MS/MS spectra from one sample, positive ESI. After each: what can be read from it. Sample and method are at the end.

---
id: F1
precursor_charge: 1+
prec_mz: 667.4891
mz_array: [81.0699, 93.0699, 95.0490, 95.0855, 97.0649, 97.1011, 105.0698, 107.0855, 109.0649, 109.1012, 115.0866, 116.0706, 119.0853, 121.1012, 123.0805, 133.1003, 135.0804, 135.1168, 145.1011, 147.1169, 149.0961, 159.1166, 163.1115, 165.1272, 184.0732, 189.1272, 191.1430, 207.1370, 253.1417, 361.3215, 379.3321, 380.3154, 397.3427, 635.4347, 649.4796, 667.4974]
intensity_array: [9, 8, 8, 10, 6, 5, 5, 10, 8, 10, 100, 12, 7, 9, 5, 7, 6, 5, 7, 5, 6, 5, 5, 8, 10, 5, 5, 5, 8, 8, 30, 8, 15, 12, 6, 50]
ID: Tentative formulas, best first: C37H67N2O8+ (91% of fragment height). If right, neutral C37H66N2O8, [M+H]+. Assuming C37H67N2O8+: main product ions: 649.4796 C37H65N2O7+, 397.3427 C23H45N2O3+, 380.3154 C23H42NO3+, 379.3321 C23H43N2O2+, 361.3215 C23H41N2O+, 207.1370 C13H19O2+, 191.1430 C13H19O+, 189.1272 C13H17O+, 165.1272 C11H17O+, 163.1115 C11H15O+, 159.1166 C12H15+, 149.0961 C10H13O+, 147.1169 C11H15+, 135.1168 C10H15+, 135.0804 C9H11O+, 119.0853 C9H11+, 116.0706 C5H10NO2+, 115.0866 C5H11N2O+, 109.1012 C8H13+, 109.0649 C7H9O+, 107.0855 C8H11+, 105.0698 C8H9+, 97.1011 C7H13+, 97.0649 C6H9O+, 95.0855 C7H11+, 95.0490 C6H7O+, 93.0699 C7H9+, 81.0699 C6H9+. Elutes at 10.5 min.

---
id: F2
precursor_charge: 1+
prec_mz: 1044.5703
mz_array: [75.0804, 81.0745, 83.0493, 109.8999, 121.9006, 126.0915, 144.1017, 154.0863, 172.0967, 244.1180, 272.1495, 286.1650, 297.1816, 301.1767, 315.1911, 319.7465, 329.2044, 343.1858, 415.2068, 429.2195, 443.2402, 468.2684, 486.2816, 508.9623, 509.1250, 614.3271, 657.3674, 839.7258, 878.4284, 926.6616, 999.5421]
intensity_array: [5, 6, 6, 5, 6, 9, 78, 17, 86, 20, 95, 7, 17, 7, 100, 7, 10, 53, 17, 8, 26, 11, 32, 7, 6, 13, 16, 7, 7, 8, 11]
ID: By mass alone: 172.0967 C8H14NO3+, 154.0863 C8H12NO2+, 144.1017 C7H14NO2+, 126.0915 C7H12NO+, 83.0493 C5H7O+, 75.0804 C4H11O+. Elutes at 11.0 min.

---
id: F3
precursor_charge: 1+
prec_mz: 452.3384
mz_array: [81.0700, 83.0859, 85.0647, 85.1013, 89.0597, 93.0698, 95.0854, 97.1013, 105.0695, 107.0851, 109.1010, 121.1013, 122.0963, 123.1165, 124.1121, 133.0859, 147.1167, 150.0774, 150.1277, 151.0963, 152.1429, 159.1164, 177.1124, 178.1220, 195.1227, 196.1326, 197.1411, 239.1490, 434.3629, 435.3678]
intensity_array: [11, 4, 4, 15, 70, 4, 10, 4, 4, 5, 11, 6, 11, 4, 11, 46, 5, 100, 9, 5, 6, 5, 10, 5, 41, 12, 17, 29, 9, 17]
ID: Tentative composition C27H42N5O+. Elutes at 11.1 min.

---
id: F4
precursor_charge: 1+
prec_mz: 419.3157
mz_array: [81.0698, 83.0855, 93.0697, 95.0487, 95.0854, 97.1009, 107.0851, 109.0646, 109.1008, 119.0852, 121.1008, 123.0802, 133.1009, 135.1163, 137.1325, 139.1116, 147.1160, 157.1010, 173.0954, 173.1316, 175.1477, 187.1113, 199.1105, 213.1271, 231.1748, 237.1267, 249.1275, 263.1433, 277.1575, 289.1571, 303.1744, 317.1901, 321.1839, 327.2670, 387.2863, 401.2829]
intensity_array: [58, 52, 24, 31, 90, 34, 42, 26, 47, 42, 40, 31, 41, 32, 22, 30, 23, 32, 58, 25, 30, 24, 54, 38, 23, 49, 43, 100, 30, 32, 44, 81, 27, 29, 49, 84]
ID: Composition C26H43O4+; not identified further. Elutes at 11.2 min.
Peaks:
- m/z 327.2670 C23H35O+ (C3H8O3 lost)
- m/z 231.1748 C16H23O+
- m/z 213.1271 C15H17O+
- m/z 187.1113 C13H15O+
- m/z 175.1477 C13H19+
- m/z 173.1316 C13H17+
- m/z 173.0954 C12H13O+
- m/z 157.1010 C12H13+
- m/z 147.1160 C11H15+
- m/z 139.1116 C9H15O+
- m/z 137.1325 C10H17+
- m/z 135.1163 C10H15+
- m/z 119.0852 C9H11+
- m/z 109.1008 C8H13+
- m/z 109.0646 C7H9O+
- m/z 107.0851 C8H11+
- m/z 97.1009 C7H13+
- m/z 95.0854 C7H11+
- m/z 95.0487 C6H7O+
- m/z 93.0697 C7H9+
- m/z 83.0855 C6H11+
- m/z 81.0698 C6H9+

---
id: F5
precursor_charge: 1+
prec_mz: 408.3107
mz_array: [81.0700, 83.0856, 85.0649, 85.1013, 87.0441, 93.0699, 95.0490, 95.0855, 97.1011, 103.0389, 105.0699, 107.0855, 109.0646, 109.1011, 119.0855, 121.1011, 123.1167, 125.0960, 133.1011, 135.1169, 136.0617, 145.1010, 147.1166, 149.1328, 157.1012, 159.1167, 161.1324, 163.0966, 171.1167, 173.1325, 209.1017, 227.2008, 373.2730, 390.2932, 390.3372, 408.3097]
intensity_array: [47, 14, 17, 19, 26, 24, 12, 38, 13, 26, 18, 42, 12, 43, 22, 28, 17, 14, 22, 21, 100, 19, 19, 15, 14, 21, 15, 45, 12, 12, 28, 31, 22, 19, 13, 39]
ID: Composition C24H42NO4+; not identified further. Elutes at 10.8 min.
Peaks:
- m/z 408.3097 precursor
- m/z 373.2730 C24H37O3+ (H2O + NH3 lost)
- m/z 227.2008 C14H27O2+
- m/z 173.1325 C13H17+
- m/z 171.1167 C13H15+
- m/z 163.0966 C7H15O4+
- m/z 161.1324 C12H17+
- m/z 159.1167 C12H15+
- m/z 157.1012 C12H13+
- m/z 149.1328 C11H17+
- m/z 147.1166 C11H15+
- m/z 135.1169 C10H15+
- m/z 125.0960 C8H13O+
- m/z 123.1167 C9H15+
- m/z 119.0855 C9H11+
- m/z 109.1011 C8H13+
- m/z 109.0646 C7H9O+
- m/z 107.0855 C8H11+
- m/z 105.0699 C8H9+
- m/z 103.0389 C4H7O3+
- m/z 97.1011 C7H13+
- m/z 95.0855 C7H11+
- m/z 95.0490 C6H7O+
- m/z 93.0699 C7H9+
- m/z 87.0441 C4H7O2+
- m/z 85.1013 C6H13+
- m/z 85.0649 C5H9O+
- m/z 83.0856 C6H11+
- m/z 81.0700 C6H9+

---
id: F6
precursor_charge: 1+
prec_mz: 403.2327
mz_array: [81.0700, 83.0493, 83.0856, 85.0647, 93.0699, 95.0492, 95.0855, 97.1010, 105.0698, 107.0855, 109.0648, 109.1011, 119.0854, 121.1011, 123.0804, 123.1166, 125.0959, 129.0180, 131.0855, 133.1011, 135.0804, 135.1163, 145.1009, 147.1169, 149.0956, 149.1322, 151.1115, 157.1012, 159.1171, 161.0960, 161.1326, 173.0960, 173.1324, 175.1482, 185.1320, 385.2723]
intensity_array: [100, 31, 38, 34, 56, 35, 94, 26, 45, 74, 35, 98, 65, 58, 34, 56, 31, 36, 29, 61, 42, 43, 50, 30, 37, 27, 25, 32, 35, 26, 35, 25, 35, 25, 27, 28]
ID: Tentative composition C20H35O8+. Elutes at 10.8 min.
Peaks:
- m/z 185.1320 C14H17+
- m/z 175.1482 C13H19+
- m/z 173.1324 C13H17+
- m/z 173.0960 C12H13O+
- m/z 161.1326 C12H17+
- m/z 161.0960 C11H13O+
- m/z 159.1171 C12H15+
- m/z 157.1012 C12H13+
- m/z 151.1115 C10H15O+
- m/z 149.1322 C11H17+
- m/z 149.0956 C10H13O+
- m/z 147.1169 C11H15+
- m/z 135.1163 C10H15+
- m/z 135.0804 C9H11O+
- m/z 131.0855 C10H11+
- m/z 129.0180 C5H5O4+
- m/z 125.0959 C8H13O+
- m/z 123.1166 C9H15+
- m/z 119.0854 C9H11+
- m/z 109.1011 C8H13+
- m/z 109.0648 C7H9O+
- m/z 107.0855 C8H11+
- m/z 105.0698 C8H9+
- m/z 97.1010 C7H13+
- m/z 95.0855 C7H11+
- m/z 95.0492 C6H7O+
- m/z 93.0699 C7H9+
- m/z 85.0647 C5H9O+
- m/z 83.0856 C6H11+
- m/z 83.0493 C5H7O+
- m/z 81.0700 C6H9+

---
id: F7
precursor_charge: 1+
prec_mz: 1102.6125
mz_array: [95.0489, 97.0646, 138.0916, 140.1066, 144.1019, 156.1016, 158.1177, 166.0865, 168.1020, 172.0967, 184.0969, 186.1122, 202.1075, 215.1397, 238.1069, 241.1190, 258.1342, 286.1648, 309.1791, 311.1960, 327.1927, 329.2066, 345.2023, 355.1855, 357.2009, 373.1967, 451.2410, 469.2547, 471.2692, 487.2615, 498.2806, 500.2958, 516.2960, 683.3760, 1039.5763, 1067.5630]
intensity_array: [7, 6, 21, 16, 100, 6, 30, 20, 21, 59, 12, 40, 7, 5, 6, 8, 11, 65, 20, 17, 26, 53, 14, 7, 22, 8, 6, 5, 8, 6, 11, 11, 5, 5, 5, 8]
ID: By mass alone: 172.0967 C8H14NO3+, 168.1020 C9H14NO2+, 166.0865 C9H12NO2+, 158.1177 C8H16NO2+, 156.1016 C8H14NO2+, 144.1019 C7H14NO2+, 140.1066 C8H14NO+, 138.0916 C8H12NO+, 97.0646 C6H9O+, 95.0489 C6H7O+. Elutes at 11.1 min.

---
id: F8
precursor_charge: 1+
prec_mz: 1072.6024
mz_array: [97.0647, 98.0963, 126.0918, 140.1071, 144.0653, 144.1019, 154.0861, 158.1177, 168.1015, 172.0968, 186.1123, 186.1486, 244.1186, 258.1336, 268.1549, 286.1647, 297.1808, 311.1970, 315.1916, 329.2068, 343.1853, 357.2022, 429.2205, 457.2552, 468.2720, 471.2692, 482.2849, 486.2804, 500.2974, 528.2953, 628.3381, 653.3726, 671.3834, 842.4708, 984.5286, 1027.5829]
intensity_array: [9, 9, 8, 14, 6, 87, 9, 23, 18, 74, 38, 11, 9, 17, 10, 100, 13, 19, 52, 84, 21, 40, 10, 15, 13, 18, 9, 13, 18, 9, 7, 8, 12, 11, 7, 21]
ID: Likely formula C50H82N6O18 ([M+NH4]+, ion C50H86N7O18+). Likely class: Peptidomimetics. Elutes at 11.1 min.
Peaks:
- m/z 1027.5829 C49H83N6O17+ (CH3NO lost)
- m/z 842.4708 C35H68N7O16+
- m/z 628.3381 C25H50N5O13+
- m/z 468.2720 C24H34N7O3+
- m/z 343.1853 C16H27N2O6+
- m/z 329.2068 C16H29N2O5+
- m/z 297.1808 C15H25N2O4+
- m/z 286.1647 C14H24NO5+
- m/z 258.1336 C12H20NO5+
- m/z 186.1486 C10H20NO2+
- m/z 186.1123 C9H16NO3+
- m/z 172.0968 C8H14NO3+
- m/z 168.1015 C9H14NO2+
- m/z 158.1177 C8H16NO2+
- m/z 154.0861 C8H12NO2+
- m/z 144.1019 C7H14NO2+
- m/z 144.0653 C6H10NO3+
- m/z 140.1071 C8H14NO+
- m/z 126.0918 C7H12NO+
- m/z 98.0963 C6H12N+
- m/z 97.0647 C6H9O+

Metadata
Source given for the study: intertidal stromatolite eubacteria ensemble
Mass spectrometer: Q Exactive
Preparation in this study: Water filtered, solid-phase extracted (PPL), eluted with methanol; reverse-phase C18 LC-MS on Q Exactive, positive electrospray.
Material: pool water (dissolved organic matter)
Method: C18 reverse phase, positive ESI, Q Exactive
Site: S7
Setting: stromatolite barrage pool
Study: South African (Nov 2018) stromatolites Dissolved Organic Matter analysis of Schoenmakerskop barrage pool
